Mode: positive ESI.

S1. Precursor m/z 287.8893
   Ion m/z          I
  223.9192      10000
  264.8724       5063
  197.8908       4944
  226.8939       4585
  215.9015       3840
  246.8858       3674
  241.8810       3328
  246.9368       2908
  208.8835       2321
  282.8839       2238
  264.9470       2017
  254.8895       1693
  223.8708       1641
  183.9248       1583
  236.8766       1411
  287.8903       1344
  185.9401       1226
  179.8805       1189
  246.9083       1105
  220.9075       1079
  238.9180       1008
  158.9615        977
Likely inorganic or metal-containing ion. (p = 0.80). Elutes at 713 s.

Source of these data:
Study organism: Cyanobacteria
MS platform: Q Exactive
Preparation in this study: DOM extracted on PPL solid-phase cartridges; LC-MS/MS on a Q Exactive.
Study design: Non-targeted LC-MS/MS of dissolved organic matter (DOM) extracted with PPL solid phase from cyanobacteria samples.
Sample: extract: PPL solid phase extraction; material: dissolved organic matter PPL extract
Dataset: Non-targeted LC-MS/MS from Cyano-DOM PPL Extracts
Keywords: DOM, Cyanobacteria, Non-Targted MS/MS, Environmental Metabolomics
